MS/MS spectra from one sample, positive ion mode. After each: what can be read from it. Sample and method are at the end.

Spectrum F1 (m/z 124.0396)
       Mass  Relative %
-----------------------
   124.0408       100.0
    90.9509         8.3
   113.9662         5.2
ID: Best ion formula, uncertain: C6H6NO2+. A better scan would help confirm this. tR 7.7 min.

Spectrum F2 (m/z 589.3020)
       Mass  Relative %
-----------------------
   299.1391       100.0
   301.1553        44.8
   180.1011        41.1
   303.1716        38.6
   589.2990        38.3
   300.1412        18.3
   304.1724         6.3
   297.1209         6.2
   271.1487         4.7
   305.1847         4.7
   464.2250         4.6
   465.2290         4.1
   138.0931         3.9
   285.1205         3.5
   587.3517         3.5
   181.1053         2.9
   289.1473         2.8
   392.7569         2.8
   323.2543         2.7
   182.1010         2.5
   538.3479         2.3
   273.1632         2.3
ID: Tentatively C=CC1=C(C)C(Cc2[nH]c(Cc3[nH]c(C=C4NC(=O)C(C)=C4CC)c(C)c3CCC(=O)O)c(CCC(=O)O)c2C)NC1=O or a related isomer (C33H40N4O6, [M+H]+). Class: Tetrapyrroles and derivatives. tR 7.7 min.
Peaks: 180.1011 = C10H14NO2+; 271.1487 = C21H19+; 299.1391 = C17H19N2O3+; 301.1553 = C17H21N2O3+; 303.1716 = C17H23N2O3+; 305.1847 = C17H25N2O3+; 465.2290 = C28H33O6+ (loss of C5H8N4); 589.2990 = C33H41N4O6+ (precursor)

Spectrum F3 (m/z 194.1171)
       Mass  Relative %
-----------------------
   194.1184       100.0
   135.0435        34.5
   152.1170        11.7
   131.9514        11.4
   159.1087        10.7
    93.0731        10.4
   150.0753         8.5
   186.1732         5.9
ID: Best ion formula, uncertain: C11H16NO2+. tR 7.8 min.

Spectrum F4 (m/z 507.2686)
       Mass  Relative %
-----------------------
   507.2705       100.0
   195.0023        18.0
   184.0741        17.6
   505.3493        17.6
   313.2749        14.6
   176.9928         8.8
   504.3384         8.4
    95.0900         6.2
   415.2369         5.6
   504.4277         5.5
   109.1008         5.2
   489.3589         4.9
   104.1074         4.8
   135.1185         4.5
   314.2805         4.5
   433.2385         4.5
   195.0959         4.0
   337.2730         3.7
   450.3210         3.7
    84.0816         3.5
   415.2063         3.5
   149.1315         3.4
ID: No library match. Formula: undetermined. Small ions: 109.1008 C8H13+, 104.1074 C5H14NO+. Possible markers: 104.1074 (choline). tR 7.8 min.

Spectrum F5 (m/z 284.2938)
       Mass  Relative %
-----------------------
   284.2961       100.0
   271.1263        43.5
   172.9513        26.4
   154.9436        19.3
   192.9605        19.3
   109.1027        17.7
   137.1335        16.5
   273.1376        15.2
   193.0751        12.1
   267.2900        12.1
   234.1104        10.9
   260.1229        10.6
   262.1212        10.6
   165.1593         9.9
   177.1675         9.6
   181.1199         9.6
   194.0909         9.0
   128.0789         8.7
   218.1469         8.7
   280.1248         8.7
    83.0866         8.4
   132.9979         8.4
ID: Best ion formula, uncertain: C18H38NO+. Much of the strong signal is not assigned to this ion. tR 7.8 min.

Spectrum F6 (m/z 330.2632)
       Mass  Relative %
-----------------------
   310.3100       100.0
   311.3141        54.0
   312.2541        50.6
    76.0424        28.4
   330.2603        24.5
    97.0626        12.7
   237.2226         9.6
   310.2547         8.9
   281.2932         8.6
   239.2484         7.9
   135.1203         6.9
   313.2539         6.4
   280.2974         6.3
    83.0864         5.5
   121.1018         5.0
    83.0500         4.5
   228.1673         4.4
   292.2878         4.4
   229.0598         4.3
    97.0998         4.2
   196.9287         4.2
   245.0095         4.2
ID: Best ion formula, uncertain: C18H36NO4+. A better scan would help confirm this. Much of the strong signal is not assigned to this ion. tR 7.8 min.

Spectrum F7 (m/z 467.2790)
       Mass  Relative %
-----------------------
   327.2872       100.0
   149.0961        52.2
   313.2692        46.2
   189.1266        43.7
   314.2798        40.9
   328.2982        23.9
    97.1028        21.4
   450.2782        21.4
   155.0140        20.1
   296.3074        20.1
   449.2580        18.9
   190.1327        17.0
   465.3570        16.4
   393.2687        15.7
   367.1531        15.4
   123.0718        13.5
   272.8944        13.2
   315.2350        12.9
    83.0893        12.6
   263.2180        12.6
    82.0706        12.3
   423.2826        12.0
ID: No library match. Formula: undetermined. Small ions: 149.0961 C10H13O+. tR 7.8 min.

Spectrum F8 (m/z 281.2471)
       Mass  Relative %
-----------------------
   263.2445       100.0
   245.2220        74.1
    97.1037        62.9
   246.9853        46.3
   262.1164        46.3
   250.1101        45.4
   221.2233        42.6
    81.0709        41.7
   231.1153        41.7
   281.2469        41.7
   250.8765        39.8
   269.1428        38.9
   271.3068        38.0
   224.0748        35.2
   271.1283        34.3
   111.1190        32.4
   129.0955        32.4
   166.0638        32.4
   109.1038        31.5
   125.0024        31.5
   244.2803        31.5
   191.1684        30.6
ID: Best ion formula, uncertain: C18H33O2+. Much of the strong signal is not assigned to this ion. tR 7.8 min.

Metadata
Organism or sample type: Mus musculus
Mass spectrometer: maXis
Sample: treatment: high-fat diet; antibiotics: none; strain: FVB; material: feces; time: 5 months; health: NASH driven HCC, TGFbRflox/flox; extract: ethanol-water (9:1); method: reverse phase C18, ESI positive, maXis Impact HD
Project: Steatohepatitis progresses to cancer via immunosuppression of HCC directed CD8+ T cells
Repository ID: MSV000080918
